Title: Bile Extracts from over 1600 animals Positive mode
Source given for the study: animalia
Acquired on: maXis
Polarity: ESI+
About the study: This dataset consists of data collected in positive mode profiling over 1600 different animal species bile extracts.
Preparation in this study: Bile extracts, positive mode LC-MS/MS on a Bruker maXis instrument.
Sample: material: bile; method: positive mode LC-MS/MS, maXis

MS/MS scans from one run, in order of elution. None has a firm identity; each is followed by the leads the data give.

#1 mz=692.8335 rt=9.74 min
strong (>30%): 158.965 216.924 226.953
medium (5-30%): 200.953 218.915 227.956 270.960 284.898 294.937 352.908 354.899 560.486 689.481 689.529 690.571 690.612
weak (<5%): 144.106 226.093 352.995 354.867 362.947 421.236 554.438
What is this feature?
Reads as inorganic or metal-containing ion. (p = 0.80)

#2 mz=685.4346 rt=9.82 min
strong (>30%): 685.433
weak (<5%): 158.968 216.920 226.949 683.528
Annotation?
Ion formula C42H63NaO4P+; adduct and structure open. This ion alone may not settle the call.

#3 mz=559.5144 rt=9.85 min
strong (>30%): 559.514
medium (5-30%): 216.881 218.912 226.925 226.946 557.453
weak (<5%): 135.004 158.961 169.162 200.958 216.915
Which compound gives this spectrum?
Reads as inorganic or metal-containing ion. A better scan would help confirm this. (p = 0.74)

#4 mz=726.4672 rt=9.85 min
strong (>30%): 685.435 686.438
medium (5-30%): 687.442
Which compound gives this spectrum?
Tentative composition C32H74NO12P2+. This ion alone may not settle the call.

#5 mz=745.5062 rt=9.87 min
strong (>30%): 200.948 460.281 [C23H43NO6P+] 461.286 685.437 686.443 742.523 743.529
medium (5-30%): 202.992 216.921 226.915 226.950 267.055 270.980 281.348 314.948 325.181 370.954 460.202 461.220 495.283 [C22H44N2O8P+] 510.726 603.532 604.542 608.380 677.491 [C35H70N2O8P+ (loss of C4H4O)] 686.377 687.401 687.461 [C37H68O9P+ (loss of C2H6N2)]
Annotation?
Tentative composition C39H74N2O9P+. A better scan would help confirm this. (p = 0.74)

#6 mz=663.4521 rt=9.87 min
strong (>30%): 439.199 [C26H32O4P+] 495.262 [C30H40O4P+] 551.326 [C34H48O4P+]
medium (5-30%): 383.137 [C22H24O4P+] 440.207 496.269 497.269 552.329 607.389 [C38H56O4P+ (loss of C4H8)] 608.404
weak (<5%): 439.126 553.338 663.448 [C42H64O4P+ precursor]
Annotation?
[M+H]+ of C42H63O4P, probably Tris(2,4-di-tert-butylphenyl)phosphate, CC(C)(C)c1ccc(OP(=O)(Oc2ccc(C(C)(C)C)cc2C(C)(C)C)Oc2ccc(C(C)(C)C)cc2C(C)(C)C)c(C(C)(C)C)c1. (p = 0.82).
Structure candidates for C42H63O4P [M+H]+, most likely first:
  0.82 Tris(2,4-di-tert-butylphenyl)phosphate, CC(C)(C)c1ccc(OP(=O)(Oc2ccc(C(C)(C)C)cc2C(C)(C)C)Oc2ccc(C(C)(C)C)cc2C(C)(C)C)c(C(C)(C)C)c1
  0.18 other

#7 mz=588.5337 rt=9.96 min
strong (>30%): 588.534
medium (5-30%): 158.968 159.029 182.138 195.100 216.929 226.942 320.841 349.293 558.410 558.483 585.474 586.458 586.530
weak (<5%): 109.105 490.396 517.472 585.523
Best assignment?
Ion formula C36H71NNaO3+; adduct and structure open. This ion alone may not settle the call.

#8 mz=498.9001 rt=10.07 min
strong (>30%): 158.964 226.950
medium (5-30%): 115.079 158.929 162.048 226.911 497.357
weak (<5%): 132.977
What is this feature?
Reads as inorganic or metal-containing ion. (p = 0.80)

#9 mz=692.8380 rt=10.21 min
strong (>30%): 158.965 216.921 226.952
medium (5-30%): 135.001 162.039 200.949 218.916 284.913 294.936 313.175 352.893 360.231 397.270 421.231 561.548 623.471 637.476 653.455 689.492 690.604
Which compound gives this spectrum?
Reads as inorganic or metal-containing ion. (p = 0.80)

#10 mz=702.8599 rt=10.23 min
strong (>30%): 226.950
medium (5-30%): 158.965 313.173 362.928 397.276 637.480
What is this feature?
Likely salt cluster ion: C7H14O21P2Na9+. A better scan would help confirm this. (p = 0.80)

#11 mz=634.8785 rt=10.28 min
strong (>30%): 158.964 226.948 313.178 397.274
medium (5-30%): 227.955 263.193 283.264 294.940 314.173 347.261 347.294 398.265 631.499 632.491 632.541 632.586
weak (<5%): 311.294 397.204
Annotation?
Reads as inorganic or metal-containing ion. A better scan would help confirm this. (p = 0.76)

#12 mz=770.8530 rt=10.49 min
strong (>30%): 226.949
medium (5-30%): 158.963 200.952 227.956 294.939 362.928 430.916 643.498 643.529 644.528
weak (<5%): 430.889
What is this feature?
Likely salt cluster ion: C11H7O18F6Na10+. (p = 0.90)

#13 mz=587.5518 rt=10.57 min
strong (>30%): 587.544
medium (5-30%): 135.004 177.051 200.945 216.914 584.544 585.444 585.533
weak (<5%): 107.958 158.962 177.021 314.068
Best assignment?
Reads as inorganic or metal-containing ion. A better scan would help confirm this. (p = 0.78)

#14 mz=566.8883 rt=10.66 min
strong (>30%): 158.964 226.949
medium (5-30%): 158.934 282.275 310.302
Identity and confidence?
Reads as inorganic or metal-containing ion. (p = 0.80)

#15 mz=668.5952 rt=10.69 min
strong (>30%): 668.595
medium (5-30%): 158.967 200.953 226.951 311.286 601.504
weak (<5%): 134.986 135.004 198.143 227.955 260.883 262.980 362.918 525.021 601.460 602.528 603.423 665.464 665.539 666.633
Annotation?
Tentative composition C42H79NNaO3+. This ion alone may not settle the call.

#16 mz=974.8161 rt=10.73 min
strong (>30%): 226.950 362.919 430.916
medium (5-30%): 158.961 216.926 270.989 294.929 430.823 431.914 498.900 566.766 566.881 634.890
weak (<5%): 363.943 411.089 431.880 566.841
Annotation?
Likely salt cluster ion: C14H14O28Na15+. (p = 0.67)
